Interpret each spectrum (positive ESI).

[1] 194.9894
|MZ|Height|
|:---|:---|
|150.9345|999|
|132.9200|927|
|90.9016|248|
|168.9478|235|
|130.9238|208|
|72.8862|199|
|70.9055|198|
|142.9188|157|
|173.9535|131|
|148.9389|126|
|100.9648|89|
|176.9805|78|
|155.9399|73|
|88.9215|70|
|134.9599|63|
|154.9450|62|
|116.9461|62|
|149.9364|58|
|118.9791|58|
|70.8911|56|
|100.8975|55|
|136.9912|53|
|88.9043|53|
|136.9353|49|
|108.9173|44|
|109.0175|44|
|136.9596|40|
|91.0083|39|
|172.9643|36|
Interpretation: Likely inorganic or metal-containing ion. (p = 0.80). Elutes at 0.2 min.

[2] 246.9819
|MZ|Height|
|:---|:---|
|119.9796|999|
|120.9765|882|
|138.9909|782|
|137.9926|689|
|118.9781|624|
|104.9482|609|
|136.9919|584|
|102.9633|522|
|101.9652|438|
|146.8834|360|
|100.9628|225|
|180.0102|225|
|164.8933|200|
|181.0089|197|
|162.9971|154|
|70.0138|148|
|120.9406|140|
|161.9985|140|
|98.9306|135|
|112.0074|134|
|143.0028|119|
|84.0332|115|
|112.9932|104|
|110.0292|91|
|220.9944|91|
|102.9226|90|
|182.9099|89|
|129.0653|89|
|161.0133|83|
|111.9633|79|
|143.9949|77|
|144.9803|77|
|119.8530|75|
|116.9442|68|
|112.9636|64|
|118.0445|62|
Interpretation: Probably not a sample metabolite as such: calcium adduct ion, CaC6H9NO5S+. (p = 0.58). Elutes at 0.2 min.

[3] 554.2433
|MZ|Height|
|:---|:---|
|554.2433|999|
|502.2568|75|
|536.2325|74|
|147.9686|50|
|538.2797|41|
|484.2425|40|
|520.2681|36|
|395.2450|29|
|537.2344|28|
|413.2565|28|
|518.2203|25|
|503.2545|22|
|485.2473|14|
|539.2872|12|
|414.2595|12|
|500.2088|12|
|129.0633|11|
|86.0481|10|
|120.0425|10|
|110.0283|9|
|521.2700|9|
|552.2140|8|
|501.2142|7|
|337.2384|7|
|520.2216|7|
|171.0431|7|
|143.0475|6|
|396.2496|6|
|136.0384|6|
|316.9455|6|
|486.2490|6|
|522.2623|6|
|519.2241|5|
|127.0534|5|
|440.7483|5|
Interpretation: Neutral losses: H2O to 536.2325, 2 H2O to 518.2203, 3 H2O to 500.2088. No formula scored well. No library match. Elutes at 3.7 min.

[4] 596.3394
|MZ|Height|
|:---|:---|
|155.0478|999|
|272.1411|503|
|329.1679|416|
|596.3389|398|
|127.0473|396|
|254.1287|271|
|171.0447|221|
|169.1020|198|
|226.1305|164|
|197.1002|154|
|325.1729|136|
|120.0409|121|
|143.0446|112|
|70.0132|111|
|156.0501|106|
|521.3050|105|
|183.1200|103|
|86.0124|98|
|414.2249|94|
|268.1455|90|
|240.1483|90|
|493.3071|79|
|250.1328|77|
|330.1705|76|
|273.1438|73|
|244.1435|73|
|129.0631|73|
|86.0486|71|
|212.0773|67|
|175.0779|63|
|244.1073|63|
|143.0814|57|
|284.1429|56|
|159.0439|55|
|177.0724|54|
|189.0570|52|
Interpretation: Neutral losses: C2H5NO2 to 521.3050. Fragments with one fitting formula: 169.1020 C13H13+. No formula scored well. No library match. Elutes at 2.8 min.

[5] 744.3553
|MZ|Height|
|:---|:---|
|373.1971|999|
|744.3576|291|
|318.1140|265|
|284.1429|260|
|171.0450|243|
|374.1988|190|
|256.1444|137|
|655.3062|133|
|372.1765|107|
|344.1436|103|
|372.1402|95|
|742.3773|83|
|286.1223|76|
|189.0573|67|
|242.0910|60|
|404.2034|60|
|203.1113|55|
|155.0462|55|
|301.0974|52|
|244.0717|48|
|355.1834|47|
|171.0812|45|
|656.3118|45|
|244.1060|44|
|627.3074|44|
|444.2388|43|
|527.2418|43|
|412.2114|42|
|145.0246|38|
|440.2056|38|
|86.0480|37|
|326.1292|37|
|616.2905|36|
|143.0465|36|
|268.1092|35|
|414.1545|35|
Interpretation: No formula scored well. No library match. Elutes at 2.2 min.

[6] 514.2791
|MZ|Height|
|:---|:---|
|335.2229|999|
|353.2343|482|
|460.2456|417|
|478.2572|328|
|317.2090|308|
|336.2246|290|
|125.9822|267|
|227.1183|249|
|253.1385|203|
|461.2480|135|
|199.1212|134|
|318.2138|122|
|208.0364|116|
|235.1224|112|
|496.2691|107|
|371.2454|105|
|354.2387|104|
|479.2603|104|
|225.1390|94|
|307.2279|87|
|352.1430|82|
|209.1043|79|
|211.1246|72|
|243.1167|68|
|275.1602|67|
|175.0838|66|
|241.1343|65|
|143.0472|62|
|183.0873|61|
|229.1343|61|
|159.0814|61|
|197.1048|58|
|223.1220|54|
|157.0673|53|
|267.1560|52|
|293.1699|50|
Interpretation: Neutral losses: H2O to 496.2691, 2 H2O to 478.2572, 3 H2O to 460.2456. No formula scored well. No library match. Elutes at 3.4 min.

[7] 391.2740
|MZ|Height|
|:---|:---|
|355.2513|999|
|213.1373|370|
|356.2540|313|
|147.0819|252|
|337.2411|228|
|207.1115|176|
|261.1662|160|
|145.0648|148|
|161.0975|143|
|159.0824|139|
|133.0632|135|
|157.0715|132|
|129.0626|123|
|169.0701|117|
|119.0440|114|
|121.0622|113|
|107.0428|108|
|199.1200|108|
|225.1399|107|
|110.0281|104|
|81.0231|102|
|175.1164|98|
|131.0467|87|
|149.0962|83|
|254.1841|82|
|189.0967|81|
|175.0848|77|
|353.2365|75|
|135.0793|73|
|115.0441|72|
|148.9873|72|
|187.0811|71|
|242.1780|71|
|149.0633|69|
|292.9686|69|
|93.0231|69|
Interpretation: Neutral losses: 2 H2O to 355.2513, 3 H2O to 337.2411. No formula scored well. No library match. Elutes at 3.8 min.

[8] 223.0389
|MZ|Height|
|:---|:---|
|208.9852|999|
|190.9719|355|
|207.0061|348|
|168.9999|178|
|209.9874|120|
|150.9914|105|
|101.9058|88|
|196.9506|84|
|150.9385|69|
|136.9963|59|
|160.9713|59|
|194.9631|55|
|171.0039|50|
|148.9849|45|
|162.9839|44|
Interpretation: Likely inorganic or metal-containing ion. (p = 0.80). Elutes at 4.1 min.

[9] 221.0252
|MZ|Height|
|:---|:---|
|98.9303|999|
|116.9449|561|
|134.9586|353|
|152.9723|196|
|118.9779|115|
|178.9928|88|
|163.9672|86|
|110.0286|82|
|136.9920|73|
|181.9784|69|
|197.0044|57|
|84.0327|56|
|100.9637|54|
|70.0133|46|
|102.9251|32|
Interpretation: Likely inorganic or metal-containing ion. (p = 0.80). Elutes at 0.3 min.

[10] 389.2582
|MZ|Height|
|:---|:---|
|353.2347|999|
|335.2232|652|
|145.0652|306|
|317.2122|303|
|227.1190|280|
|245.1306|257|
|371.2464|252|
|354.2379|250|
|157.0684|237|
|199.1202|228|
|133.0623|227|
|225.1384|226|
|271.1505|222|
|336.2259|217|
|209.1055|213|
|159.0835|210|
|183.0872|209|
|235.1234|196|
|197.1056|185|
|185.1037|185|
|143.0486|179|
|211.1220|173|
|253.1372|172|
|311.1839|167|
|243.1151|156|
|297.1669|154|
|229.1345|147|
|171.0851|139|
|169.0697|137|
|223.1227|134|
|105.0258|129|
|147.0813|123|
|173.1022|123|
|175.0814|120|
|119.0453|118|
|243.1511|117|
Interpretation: Neutral losses: H2O to 371.2464, 2 H2O to 353.2347, 3 H2O to 335.2232. Fragments with one fitting formula: 173.1022 C6H13N4O2+. No formula scored well. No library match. Elutes at 4.0 min.

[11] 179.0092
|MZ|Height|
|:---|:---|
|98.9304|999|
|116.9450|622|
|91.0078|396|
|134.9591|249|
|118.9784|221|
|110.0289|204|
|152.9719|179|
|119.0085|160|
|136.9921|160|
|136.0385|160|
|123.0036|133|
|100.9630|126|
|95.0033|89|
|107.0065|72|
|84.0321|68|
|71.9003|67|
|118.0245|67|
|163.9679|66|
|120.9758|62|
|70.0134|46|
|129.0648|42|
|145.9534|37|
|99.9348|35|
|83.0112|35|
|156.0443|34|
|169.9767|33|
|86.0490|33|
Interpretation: Likely inorganic or metal-containing ion. A better scan would help confirm this. (p = 0.78). Elutes at 0.3 min.

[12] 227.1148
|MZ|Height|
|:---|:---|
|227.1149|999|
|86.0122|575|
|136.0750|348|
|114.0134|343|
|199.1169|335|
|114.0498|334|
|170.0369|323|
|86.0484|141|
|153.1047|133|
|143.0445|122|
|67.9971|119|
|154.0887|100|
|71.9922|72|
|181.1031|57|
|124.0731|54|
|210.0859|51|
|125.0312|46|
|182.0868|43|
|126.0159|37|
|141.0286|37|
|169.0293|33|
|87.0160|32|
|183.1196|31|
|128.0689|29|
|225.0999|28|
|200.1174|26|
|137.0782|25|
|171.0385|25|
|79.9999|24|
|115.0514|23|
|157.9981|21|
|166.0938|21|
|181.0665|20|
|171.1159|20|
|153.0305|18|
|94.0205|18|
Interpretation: Fragments with one fitting formula: 143.0445 C5H7N2O3+, 141.0286 C5H5N2O3+. No formula scored well. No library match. Elutes at 2.2 min.

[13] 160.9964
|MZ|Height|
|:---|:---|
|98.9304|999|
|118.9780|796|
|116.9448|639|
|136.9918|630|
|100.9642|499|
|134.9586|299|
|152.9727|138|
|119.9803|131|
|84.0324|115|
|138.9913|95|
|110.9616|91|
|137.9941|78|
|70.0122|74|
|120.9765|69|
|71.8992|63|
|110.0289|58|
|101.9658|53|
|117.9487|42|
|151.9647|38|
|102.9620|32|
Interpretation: Likely inorganic or metal-containing ion. (p = 0.80). Elutes at 0.3 min.

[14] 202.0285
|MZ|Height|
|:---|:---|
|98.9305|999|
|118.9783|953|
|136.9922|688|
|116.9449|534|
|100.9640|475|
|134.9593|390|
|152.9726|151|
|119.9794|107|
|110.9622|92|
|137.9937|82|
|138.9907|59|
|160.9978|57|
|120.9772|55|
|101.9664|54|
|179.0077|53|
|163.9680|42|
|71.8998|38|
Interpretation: Likely inorganic or metal-containing ion. (p = 0.80). Elutes at 0.3 min.

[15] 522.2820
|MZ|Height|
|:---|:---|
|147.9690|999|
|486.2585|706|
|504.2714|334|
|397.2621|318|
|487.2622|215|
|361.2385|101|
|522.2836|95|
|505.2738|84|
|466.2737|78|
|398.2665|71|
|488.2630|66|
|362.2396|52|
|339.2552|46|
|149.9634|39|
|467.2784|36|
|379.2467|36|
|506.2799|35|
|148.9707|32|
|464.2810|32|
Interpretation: Neutral losses: H2O to 504.2714, 2 H2O to 486.2585. No formula scored well. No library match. Elutes at 4.0 min.

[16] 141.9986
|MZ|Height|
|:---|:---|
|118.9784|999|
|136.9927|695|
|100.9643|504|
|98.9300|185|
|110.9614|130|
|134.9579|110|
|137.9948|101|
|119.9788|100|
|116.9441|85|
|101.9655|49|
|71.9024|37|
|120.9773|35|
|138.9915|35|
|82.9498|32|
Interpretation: Likely inorganic or metal-containing ion. (p = 0.80). Elutes at 0.3 min.

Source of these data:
Acquired on: impact HD
Preparation in this study: Culture extracts by C18 SPE, resuspended in 80% methanol with amitriptyline standard; UltiMate 3000 UPLC, Kinetex C18 column (50x2.1 mm), Maxis Q-TOF, ESI positive, 5-100% acetonitrile gradient.
Sample: medium: DSMZ medium 514; setting: growth temperature 28 C; extract: methanol; run type: medium control
Study: Untargeted LC-MS/MS bacterial exometabolome
Keywords: Natural products
